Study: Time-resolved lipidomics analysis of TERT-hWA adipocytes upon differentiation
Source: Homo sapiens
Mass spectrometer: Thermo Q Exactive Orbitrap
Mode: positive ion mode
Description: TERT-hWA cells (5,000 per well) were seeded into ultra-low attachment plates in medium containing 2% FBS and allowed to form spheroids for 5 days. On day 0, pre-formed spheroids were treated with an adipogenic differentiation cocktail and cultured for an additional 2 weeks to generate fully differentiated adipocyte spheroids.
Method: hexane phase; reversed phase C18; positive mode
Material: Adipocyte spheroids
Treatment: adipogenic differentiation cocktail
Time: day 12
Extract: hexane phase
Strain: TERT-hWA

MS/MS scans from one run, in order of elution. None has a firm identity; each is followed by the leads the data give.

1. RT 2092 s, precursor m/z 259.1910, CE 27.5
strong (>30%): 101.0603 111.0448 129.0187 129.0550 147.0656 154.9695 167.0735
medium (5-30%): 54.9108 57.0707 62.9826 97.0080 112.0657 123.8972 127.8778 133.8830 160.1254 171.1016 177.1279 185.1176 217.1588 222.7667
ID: Likely formula C14H26O4 ([M+H]+, ion C14H27O4+). The spectrum may be mixed.

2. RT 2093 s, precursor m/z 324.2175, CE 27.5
strong (>30%): 97.0069 149.0237 [C8H5O3+]
medium (5-30%): 73.0657 [C4H9O+] 101.0601 [C5H9O2+] 115.0757 [C6H11O2+] 126.0356 164.9203 202.0312 209.0816 [C11H13O4+]
ID: [M+NH4]+ of C18H26O4; probably Dipentyl phthalate, CCCCCOC(=O)c1ccccc1C(=O)OCCCCC or a near isomer. Likely class: Benzene and substituted derivatives.
Chance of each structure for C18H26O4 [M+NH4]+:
Dipentyl phthalate, CCCCCOC(=O)c1ccccc1C(=O)OCCCCC: 0.31
Diisopentyl phthalate, CC(C)CCOC(=O)c1ccccc1C(=O)OCCC(C)C: 0.04
CC(C)CCCOC(=O)c1ccccc1C(=O)OCC(C)C: 0.04
something else: 0.61

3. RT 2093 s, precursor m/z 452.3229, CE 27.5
strong (>30%): 89.0604 [C4H9O2+] 145.1226 [C8H17O2+] 155.0706 [C8H11O3+] 163.1331 [C8H19O3+] 217.1074 [C10H17O5+]
medium (5-30%): 57.0708 [C4H9+] 73.0655 [C4H9O+] 90.9774 97.0069 101.0967 [C6H13O+] 107.0710 [C4H11O3+] 111.0445 [C6H7O2+] 133.0863 [C6H13O3+] 149.1176 [C7H17O3+] 157.0864 [C8H13O3+] 164.9208 173.0814 [C8H13O4+] 255.1595 261.1333 317.1961
weak (<5%): 228.1192 289.9088
ID: Tentatively Bis[2-(2-butoxyethoxy)ethyl] hexandioate, CCCCOCCOCCOC(=O)CCCCC(=O)OCCOCCOCCCC (C22H42O8, [M+NH4]+).
Chance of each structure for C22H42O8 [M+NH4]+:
Bis[2-(2-butoxyethoxy)ethyl] hexandioate, CCCCOCCOCCOC(=O)CCCCC(=O)OCCOCCOCCCC: 0.69
something else: 0.31

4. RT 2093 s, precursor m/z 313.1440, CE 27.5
strong (>30%): 91.0549 [C7H7+]
medium (5-30%): 149.0236 [C8H5O3+] 159.0210 209.0811 [C11H13O4+]
weak (<5%): 57.0707 59.0500 89.9250 90.9772 97.0073 164.9205 166.9171 191.0702 208.0132 215.0836 219.0789 275.1409
ID: [M+H]+ of C19H20O4; probably Benzyl butyl phthalate, CCCCOC(=O)c1ccccc1C(=O)OCc1ccccc1 or a near isomer.
Chance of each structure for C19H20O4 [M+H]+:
Benzyl butyl phthalate, CCCCOC(=O)c1ccccc1C(=O)OCc1ccccc1: 0.83
something else: 0.17

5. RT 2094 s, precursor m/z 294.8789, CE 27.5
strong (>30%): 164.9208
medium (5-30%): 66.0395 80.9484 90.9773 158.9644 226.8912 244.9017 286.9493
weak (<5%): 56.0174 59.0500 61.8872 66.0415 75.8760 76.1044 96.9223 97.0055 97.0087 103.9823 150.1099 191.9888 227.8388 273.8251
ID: Reads as inorganic or metal-containing ion.

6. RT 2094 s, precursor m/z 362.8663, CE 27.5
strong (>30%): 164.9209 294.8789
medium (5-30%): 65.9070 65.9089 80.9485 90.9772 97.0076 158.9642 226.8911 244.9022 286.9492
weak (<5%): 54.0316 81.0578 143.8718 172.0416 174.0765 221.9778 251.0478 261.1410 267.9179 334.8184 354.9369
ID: Reads as inorganic or metal-containing ion.

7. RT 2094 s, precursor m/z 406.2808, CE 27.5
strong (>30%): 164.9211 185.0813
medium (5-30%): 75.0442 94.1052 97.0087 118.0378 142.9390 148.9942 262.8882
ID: Ion formula probably C20H40NO7+. This spectrum alone may not be enough to confirm it. Some main peaks are unassigned, so the spectrum may be mixed.

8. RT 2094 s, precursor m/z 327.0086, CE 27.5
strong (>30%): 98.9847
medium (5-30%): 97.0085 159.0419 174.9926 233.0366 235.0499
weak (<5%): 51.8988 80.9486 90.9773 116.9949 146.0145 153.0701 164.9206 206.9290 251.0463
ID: Ion formula probably C9H19Cl3O4P+.

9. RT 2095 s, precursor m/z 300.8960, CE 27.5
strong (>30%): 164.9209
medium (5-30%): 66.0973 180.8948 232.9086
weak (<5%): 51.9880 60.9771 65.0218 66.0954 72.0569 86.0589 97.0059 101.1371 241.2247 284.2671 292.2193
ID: Reads as inorganic or metal-containing ion. The spectrum may be mixed.

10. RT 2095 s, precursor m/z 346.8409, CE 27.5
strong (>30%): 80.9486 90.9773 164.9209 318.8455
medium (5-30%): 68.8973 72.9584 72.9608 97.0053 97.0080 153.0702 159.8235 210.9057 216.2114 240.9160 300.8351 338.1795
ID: Reads as inorganic or metal-containing ion.

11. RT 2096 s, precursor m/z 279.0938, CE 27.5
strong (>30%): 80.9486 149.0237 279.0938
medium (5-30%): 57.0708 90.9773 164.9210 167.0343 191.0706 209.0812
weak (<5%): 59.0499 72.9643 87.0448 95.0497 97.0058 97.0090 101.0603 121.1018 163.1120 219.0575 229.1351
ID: Ion formula probably C18H16OP+. Some main peaks are unassigned, so the spectrum may be mixed. The spectrum may be mixed.

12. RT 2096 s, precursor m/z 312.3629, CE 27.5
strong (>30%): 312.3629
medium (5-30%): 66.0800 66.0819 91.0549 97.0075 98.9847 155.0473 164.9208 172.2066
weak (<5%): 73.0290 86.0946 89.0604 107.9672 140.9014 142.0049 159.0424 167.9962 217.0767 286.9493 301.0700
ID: Fragments with one fitting formula: 172.2066 C11H26N+, 91.0549 C7H7+, 89.0604 C4H9O2+, 73.0290 C3H5O2+. Commonly read as 91.0549 (benzyl or tropylium), though other structures fit. No formula scored well. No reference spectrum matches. The spectrum may be mixed.

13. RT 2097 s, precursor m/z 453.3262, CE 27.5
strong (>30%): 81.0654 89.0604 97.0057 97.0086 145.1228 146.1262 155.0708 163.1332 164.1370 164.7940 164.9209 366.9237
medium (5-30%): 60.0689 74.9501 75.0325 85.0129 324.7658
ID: Composition C22H46NO8+; not identified further. The selected precursor is its M+1 isotope peak.

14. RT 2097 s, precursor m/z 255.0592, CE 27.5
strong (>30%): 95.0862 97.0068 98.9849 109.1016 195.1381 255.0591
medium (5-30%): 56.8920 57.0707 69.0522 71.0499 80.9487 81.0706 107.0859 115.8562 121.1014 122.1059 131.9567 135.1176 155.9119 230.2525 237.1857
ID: Fragments with one fitting formula: 71.0499 C4H7O+. No formula scored well. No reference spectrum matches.

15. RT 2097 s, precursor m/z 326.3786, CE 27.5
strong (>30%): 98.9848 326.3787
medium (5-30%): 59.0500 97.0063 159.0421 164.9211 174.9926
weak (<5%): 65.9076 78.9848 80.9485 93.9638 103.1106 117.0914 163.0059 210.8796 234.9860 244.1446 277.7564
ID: Fragments with one fitting formula: 117.0914 C6H13O2+, 59.0500 C3H7O+. No formula scored well. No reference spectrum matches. The spectrum may be mixed.

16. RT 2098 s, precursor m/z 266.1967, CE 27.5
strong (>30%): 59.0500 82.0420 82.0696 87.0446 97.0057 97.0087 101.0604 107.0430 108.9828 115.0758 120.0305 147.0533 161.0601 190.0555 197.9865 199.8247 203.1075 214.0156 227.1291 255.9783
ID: Ion formula probably C12H28NO5+. Some main peaks are unassigned, so the spectrum may be mixed. The spectrum may be mixed.

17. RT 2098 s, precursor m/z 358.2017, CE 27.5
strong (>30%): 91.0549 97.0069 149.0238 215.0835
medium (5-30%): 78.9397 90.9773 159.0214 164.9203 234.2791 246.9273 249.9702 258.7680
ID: Ion formula probably C21H28NO4+. Some main peaks are unassigned, so the spectrum may be mixed.

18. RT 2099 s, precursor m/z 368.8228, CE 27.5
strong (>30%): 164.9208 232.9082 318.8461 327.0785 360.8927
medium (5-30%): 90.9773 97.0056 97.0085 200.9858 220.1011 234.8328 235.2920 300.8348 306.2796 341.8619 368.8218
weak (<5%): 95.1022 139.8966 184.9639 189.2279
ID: Reads as inorganic or metal-containing ion. The spectrum may be mixed.

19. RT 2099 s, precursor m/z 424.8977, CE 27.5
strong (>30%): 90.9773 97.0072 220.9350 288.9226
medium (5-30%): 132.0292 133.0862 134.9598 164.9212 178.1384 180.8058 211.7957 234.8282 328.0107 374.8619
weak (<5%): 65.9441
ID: Reads as inorganic or metal-containing ion. This scan alone may not settle the call.

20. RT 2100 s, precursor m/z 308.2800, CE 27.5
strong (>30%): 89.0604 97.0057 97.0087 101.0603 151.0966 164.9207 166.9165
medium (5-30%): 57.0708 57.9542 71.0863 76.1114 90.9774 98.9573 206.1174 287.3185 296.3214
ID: Ion formula probably C16H38NO4+. This spectrum alone may not be enough to confirm it. Some main peaks are unassigned, so the spectrum may be mixed. The spectrum may be mixed.
